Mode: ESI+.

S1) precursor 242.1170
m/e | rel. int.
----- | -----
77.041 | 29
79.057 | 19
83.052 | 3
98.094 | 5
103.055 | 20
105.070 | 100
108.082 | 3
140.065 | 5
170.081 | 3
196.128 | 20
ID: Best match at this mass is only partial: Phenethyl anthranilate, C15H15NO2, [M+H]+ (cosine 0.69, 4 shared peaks). Candidate ion formulas, none certain: C15H16NO2+, score 0.69. Top candidate: [M+H]+ of C15H15NO2. Under C15H16NO2+: fragments: 105.070 C8H9+, 103.055 C8H7+. RT 769 s.

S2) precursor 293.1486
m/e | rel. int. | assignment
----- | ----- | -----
72.084 | 20 | 
91.056 | 10 | 
100.073 | 8 | 
103.053 | 11 | 
120.081 | 100 | C8H10N+ (C7H11NO4 lost)
131.051 | 5 | 
166.083 | 30 | 
187.084 | 4 | 
201.096 | 6 | 
275.163 | 5 | 
ID: Ion formula probably C15H21N2O4+. This spectrum alone may not be enough to confirm it. Estimated probability 0.67. RT 769 s.

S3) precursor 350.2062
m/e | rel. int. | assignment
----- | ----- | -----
86.097 | 69 | C5H12N+
103.055 | 6 | 
120.082 | 49 | C8H10N+
157.132 | 100 | 
164.105 | 5 | 
166.088 | 8 | 
185.121 | 5 | 
185.132 | 13 | C14H17+ (C4H11N3O4 lost)
191.119 | 13 | C11H15N2O+ (C7H13NO3 lost)
206.124 | 8 | 
ID: Ion C18H28N3O4+, likely [M+H]+ of C18H27N3O4; structure open. This scan alone may not settle the call. Estimated probability 0.87. RT 769 s.
Ranked candidates for C18H27N3O4 [M+H]+: Phe-Ala-Ile, CCC(C)C(NC(=O)C(C)NC(=O)C(N)Cc1ccccc1)C(=O)O: 0.29; Ala-Phe-Ile, CCC(C)C(NC(=O)C(Cc1ccccc1)NC(=O)C(C)N)C(=O)O: 0.06; Ala-Phe-Leu, CC(C)CC(NC(=O)C(Cc1ccccc1)NC(=O)C(C)N)C(=O)O: 0.06; Phe-Ile-Ala, CCC(C)C(NC(=O)C(N)Cc1ccccc1)C(=O)NC(C)C(=O)O: 0.05; none of these: 0.54

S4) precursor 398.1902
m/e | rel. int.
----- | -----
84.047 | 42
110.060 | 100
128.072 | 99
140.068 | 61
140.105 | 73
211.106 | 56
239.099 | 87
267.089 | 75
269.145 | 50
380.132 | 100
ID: Fragments with one fitting formula: 128.072 C6H10NO2+. RT 770 s.

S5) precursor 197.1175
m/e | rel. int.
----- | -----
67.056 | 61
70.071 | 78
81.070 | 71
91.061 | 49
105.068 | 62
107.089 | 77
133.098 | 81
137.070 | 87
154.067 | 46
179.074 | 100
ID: Ion formula probably C11H17O3+. Much of the strong signal is not assigned to this ion. RT 771 s.

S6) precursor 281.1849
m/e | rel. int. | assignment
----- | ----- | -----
69.072 | 7 | 
70.067 | 25 | 
97.067 | 11 | 
150.022 | 6 | 
153.102 | 7 | C8H13N2O+ (C7H12O2 lost)
156.138 | 76 | C9H18NO+ (C6H7NO2 lost)
166.123 | 15 | C10H16NO+ (C5H9NO2 lost)
185.125 | 10 | 
253.158 | 6 | 
281.184 | 100 | precursor
ID: Ion formula probably C15H25N2O3+. This scan alone may not settle the call. Estimated probability 0.72. RT 772 s.

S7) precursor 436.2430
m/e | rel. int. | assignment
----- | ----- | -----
71.086 | 5 | C5H11+
84.084 | 13 | 
86.096 | 16 | C5H12N+
130.086 | 100 | C6H12NO2+
149.027 | 7 | 
243.171 | 54 | C12H23N2O3+ (C10H11NO3 lost)
271.154 | 9 | C14H23O5+ (C8H11N3O lost)
279.168 | 6 | 
418.232 | 7 | C22H32N3O5+ (H2O lost)
436.245 | 34 | precursor
ID: Ion C22H34N3O6+, likely [M+H]+ of C22H33N3O6; structure open. Estimated probability 0.90. RT 772 s.

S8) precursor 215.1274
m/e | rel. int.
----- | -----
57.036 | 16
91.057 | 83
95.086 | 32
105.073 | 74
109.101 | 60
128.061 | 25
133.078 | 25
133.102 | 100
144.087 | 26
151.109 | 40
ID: Ion C11H19O4+, likely [M+H]+ of C11H18O4; structure open. Much of the strong signal is not assigned to this ion. RT 773 s.

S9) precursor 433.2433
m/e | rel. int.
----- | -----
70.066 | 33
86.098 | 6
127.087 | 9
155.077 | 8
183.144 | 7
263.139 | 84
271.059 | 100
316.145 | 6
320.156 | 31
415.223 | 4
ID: Ion formula probably C22H33N4O5+. RT 773 s.

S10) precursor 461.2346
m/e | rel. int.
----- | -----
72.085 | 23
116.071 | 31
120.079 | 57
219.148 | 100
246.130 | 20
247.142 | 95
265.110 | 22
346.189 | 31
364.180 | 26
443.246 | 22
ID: Fragments with one fitting formula: 116.071 C5H10NO2+. RT 773 s.

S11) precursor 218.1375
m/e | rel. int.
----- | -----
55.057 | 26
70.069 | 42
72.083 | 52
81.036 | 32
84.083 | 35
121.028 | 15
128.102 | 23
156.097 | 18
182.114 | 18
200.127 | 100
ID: Composition C10H20NO4+; not identified further. Much of the strong signal is not assigned to this ion. RT 774 s.

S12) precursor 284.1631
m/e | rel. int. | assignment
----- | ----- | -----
167.073 | 10 | C12H9N+•
168.079 | 12 | 
170.062 | 10 | 
171.066 | 11 | 
186.089 | 25 | 
198.044 | 10 | 
214.087 | 81 | C13H12NO2+ (C5H10 lost)
226.090 | 10 | 
228.114 | 10 | C15H16O2+•
284.165 | 100 | precursor
ID: Ion C18H22NO2+, likely [M+H]+ of C18H21NO2; structure open. Estimated probability 0.78. RT 774 s.

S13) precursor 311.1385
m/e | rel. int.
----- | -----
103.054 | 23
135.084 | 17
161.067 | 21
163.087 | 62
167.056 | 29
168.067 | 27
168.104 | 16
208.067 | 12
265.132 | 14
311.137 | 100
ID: Ion C18H19N2O3+, likely [M+H]+ of C18H18N2O3; structure open. RT 774 s.

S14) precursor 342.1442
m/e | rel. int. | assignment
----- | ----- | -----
132.048 | 6 | 
149.067 | 8 | 
158.073 | 7 | 
176.077 | 9 | 
187.079 | 7 | 
250.134 | 17 | C16H16N3+ (C2H4O4 lost)
263.090 | 6 | 
278.129 | 100 | C17H16N3O+ (CH2O2 + H2O lost)
324.107 | 8 | 
324.136 | 54 | C18H18N3O3+ (H2O lost)
ID: Ion C18H20N3O4+, likely [M+H]+ of C18H19N3O4; structure open. Estimated probability 0.80. RT 774 s.

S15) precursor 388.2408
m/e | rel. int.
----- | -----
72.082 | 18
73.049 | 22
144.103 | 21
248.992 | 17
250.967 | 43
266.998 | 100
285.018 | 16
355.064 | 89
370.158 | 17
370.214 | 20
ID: Ion formula probably C18H34N3O6+. Another ion of the same compound would help confirm this. Much of the strong signal is not assigned to this ion. RT 774 s.

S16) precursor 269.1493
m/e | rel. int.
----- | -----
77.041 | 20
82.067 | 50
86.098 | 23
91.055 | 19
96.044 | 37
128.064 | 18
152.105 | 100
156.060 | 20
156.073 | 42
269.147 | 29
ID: Fragments with one fitting formula: 91.055 C7H7+. Possible markers: 91.055 (benzyl or tropylium). RT 775 s.

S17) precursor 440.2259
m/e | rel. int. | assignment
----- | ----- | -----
161.060 | 7 | C10H9O2+
163.073 | 13 | 
167.070 | 100 | C9H11O3+
187.077 | 7 | 
193.086 | 22 | C11H13O3+
323.124 | 8 | 
355.155 | 11 | C21H23O5+ (CH11NO3 lost)
387.187 | 9 | 
405.190 | 16 | C22H29O7+ (H2O + NH3 lost)
440.229 | 11 | precursor
ID: [M+NH4]+ of C22H30O8; best candidate, uncertain: 5,5'-Dimethoxysecoisolariciresinol, COc1cc(CC(CO)C(CO)Cc2cc(OC)c(O)c(OC)c2)cc(OC)c1O. Likely class: Dibenzylbutane lignans. Estimated probability 0.51. RT 775 s.
Ranked candidates for C22H30O8 [M+NH4]+: 5,5'-Dimethoxysecoisolariciresinol, COc1cc(CC(CO)C(CO)Cc2cc(OC)c(O)c(OC)c2)cc(OC)c1O: 0.51; none of these: 0.49

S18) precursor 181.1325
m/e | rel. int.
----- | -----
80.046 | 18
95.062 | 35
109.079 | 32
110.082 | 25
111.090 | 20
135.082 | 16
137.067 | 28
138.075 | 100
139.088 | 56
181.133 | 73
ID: Ion formula probably C10H17N2O+. This spectrum alone may not be enough to confirm it. Much of the strong signal is not assigned to this ion. RT 776 s.

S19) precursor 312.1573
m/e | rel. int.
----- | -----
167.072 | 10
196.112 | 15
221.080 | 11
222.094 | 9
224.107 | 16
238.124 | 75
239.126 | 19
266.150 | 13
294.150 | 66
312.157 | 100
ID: Candidate ion formulas, none certain: C19H22NO3+, score 0.93. Top candidate: [M+H]+ of C19H21NO3. Under C19H22NO3+: fragments: 294.150 C19H20NO2+, 238.124 C16H16NO+, 224.107 C15H14NO+, 196.112 C14H14N+. RT 776 s.

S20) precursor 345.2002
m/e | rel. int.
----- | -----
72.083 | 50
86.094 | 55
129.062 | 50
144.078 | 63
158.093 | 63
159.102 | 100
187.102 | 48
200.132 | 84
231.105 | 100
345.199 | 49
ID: Ion C19H26N3O3+, likely [M+H]+ of C19H25N3O3; structure open. What was isolated is the M+1 isotope of that ion. Estimated probability 0.78. RT 776 s.

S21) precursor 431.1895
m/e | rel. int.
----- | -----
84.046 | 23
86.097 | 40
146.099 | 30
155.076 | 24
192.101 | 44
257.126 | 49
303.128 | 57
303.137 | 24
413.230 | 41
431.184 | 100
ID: Fragments with one fitting formula: 86.097 C5H12N+. Possible markers: 86.097 (leucine or isoleucine immonium). RT 776 s.

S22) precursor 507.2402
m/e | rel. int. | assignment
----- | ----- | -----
243.160 | 4 | 
263.067 | 6 | 
267.168 | 8 | 
280.090 | 3 | C10H15N3NaO5+
281.069 | 11 | C5H14N4NaO8+
376.143 | 6 | 
394.156 | 12 | 
461.140 | 4 | 
489.221 | 5 | 
507.241 | 100 | precursor
ID: Composition C22H36N4NaO8+; not identified further. Another ion of the same compound would help confirm this. Estimated probability 0.94. RT 776 s.

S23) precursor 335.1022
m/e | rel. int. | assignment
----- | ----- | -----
204.080 | 12 | C15H10N+ (C4H5NO4 lost)
230.079 | 13 | 
242.081 | 69 | C14H12NO3+ (C5H3NO lost)
243.089 | 100 | 
244.100 | 13 | C17H12N2+•
259.085 | 9 | 
271.086 | 57 | C18H11N2O+ (CH2O2 + H2O lost)
289.099 | 11 | C18H13N2O2+ (CH2O2 lost)
299.084 | 22 | 
317.092 | 22 | C19H13N2O3+ (H2O lost)
ID: Ion C19H15N2O4+, likely [M+H]+ of C19H14N2O4; structure open. Estimated probability 0.95. RT 777 s.

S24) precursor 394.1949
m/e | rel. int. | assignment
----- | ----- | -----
70.066 | 16 | 
105.069 | 9 | 
132.082 | 23 | C9H10N+
178.085 | 52 | C10H12NO2+
201.118 | 16 | 
202.083 | 8 | C7H12N3O4+ (C12H16O2 lost)
244.096 | 100 | C14H14NO3+ (C5H14N2O3 lost)
263.101 | 14 | C13H15N2O4+ (C6H13NO2 lost)
376.147 | 9 | 
376.209 | 12 | 
ID: Ion formula probably C19H28N3O6+. Another ion of the same compound would help confirm this. Estimated probability 0.54. RT 777 s.

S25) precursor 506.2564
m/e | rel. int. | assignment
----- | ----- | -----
234.083 | 24 | C6H12N5O5+
242.153 | 22 | 
249.156 | 26 | 
277.153 | 45 | 
280.085 | 44 | C5H15N5NaO7+
347.183 | 29 | 
363.202 | 25 | 
375.163 | 27 | C16H24N4NaO5+ (C6H13NO2 lost)
393.179 | 100 | 
488.212 | 31 | 
ID: Ion C22H37N5NaO7+, likely [M+Na]+ of C22H37N5O7; structure open. Another ion of the same compound would help confirm this. Estimated probability 0.84. RT 778 s.

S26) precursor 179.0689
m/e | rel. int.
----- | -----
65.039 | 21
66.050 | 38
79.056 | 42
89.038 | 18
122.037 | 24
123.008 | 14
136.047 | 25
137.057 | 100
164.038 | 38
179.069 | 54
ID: Mass differences fit C4H8 to 123.008. Fragments with one fitting formula: 65.039 C5H5+. RT 780 s.

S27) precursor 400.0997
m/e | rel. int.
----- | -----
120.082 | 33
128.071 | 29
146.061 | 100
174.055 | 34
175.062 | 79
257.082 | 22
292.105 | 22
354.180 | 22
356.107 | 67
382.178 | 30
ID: Fragments with one fitting formula: 120.082 C8H10N+. Possible markers: 120.082 (phenylalanine immonium). RT 781 s.

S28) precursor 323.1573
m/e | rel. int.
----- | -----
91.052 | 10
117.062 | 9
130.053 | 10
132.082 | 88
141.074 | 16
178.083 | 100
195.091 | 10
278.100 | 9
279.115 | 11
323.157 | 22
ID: Fragments with one fitting formula: 132.082 C9H10N+. RT 782 s.

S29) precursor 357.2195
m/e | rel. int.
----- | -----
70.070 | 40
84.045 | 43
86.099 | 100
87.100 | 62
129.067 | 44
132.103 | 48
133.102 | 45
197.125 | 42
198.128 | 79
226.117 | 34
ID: Fragments with one fitting formula: 133.102 C10H13+, 132.103 C6H14NO2+, 84.045 C4H6NO+. Possible markers: 84.045 (glutamate or glutamine fragment). RT 782 s.

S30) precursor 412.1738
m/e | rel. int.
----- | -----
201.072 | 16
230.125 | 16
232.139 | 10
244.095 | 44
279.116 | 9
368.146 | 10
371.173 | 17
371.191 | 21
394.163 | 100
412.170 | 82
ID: Mass differences fit H2O to 394.163. RT 782 s.

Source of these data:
Source given for the study: vinegar
MS platform: Agilent 5977B,  TripleTOF5600
Material: commercial vinegar
Dataset: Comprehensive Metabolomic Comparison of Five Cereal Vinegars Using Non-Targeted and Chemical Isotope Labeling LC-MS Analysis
